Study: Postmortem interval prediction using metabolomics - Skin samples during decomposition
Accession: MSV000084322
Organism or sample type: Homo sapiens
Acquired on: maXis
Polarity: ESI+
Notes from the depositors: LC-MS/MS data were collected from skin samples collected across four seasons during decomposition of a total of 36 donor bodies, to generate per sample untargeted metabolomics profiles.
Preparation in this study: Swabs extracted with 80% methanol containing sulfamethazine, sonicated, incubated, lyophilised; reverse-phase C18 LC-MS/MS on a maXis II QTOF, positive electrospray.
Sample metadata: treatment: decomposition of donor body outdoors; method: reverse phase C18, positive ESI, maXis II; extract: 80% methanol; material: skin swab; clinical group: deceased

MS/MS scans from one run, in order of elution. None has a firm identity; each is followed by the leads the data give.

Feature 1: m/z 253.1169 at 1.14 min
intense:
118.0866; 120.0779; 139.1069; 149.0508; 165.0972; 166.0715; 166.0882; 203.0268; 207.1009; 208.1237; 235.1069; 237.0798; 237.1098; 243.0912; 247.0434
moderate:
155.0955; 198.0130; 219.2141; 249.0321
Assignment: Precursor loses H2O to 235.1069. Low-mass fragments fit 118.0866 C5H12NO2+. No confident formula. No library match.

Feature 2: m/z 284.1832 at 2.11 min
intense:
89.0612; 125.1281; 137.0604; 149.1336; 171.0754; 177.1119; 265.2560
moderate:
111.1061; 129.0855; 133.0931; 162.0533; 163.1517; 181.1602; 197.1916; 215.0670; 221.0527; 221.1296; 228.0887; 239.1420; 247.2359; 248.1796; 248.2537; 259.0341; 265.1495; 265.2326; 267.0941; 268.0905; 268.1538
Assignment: Low-mass fragments fit 149.1336 C11H17+, 89.0612 C4H9O2+. Commonly read as 89.0612 (polyethylene glycol unit), though other structures fit. Candidate ion formulas, none certain: C15H26NO4+ 0.18. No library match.

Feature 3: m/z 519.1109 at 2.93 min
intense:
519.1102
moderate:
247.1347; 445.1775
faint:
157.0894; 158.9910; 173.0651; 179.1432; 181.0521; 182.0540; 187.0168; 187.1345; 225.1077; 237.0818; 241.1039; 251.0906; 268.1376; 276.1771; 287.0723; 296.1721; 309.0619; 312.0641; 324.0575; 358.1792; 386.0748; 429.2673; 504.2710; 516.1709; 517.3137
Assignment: The ion is C22H24NaO13+. This ion alone may not settle the call.

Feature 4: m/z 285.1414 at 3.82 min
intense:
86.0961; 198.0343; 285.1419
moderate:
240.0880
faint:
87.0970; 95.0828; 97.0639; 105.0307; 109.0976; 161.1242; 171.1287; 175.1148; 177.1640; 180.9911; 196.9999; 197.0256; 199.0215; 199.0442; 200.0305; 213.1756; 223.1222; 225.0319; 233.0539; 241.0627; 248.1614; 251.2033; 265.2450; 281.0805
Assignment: Tentatively Promethazine, CC(CN1c2ccccc2Sc2ccccc21)N(C)C (C17H20N2S, [M+H]+).

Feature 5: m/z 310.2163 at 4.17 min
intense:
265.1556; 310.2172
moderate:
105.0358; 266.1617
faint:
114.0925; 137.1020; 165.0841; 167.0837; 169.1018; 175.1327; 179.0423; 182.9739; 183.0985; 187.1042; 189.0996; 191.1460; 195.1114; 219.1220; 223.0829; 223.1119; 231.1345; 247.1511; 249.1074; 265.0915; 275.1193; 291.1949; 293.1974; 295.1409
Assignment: Ion formula probably C21H28NO+.

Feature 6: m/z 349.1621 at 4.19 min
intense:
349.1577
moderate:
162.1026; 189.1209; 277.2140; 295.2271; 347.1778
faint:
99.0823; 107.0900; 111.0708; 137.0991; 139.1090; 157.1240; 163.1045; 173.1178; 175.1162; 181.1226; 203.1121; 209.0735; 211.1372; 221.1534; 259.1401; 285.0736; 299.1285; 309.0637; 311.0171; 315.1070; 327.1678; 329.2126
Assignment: Low-mass fragments fit 157.1240 C9H17O2+, 99.0823 C6H11O+. No confident formula. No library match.

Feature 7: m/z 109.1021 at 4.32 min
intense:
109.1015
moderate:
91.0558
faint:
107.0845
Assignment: The ion is C8H13+. May be an in-source fragment.

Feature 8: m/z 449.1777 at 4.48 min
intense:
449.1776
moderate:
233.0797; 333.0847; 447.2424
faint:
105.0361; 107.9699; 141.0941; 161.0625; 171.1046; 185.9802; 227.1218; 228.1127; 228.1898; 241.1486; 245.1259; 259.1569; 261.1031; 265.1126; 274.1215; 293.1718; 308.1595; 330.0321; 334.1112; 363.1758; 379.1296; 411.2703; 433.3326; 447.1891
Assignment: Precursor loses C3H2O3 to 363.1758, C2H8NO4P to 308.1595. No confident formula. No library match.

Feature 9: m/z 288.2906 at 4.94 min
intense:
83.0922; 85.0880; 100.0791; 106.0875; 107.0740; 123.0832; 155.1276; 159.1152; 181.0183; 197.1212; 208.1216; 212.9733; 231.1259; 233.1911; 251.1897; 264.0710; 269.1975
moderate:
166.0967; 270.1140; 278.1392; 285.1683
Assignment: Ion formula probably C17H38NO2+. A better scan would help confirm this. Some main peaks are unassigned, so the spectrum may be mixed.

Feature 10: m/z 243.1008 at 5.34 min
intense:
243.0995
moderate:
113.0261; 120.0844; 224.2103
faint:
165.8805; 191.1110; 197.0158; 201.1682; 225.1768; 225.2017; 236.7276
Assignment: Ion formula probably C13H16NaO3+. This ion alone may not settle the call.

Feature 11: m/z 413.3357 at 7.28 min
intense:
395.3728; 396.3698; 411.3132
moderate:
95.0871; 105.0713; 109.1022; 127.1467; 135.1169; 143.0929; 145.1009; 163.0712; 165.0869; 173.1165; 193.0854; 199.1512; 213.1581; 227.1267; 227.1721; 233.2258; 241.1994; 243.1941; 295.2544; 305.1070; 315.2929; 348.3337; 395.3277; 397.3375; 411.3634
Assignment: Precursor loses H2O to 395.3277. Low-mass fragments fit 127.1467 C9H19+, 109.1022 C8H13+, 95.0871 C7H11+. No confident formula. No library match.

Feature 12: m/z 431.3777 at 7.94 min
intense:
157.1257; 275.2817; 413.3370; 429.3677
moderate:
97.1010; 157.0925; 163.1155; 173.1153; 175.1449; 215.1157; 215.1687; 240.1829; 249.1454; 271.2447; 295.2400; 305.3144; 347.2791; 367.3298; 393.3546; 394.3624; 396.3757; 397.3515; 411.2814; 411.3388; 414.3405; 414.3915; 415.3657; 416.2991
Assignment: Low-mass fragments fit 97.1010 C7H13+. No confident formula. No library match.

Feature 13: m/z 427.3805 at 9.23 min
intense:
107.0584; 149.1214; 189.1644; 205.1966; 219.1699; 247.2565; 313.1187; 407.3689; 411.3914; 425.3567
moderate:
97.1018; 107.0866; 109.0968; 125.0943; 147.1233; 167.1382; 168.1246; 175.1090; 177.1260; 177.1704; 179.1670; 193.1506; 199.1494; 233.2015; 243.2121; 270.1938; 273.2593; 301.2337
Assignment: Low-mass fragments fit 147.1233 C5H15N4O+, 107.0866 C8H11+, 97.1018 C7H13+. No confident formula. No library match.
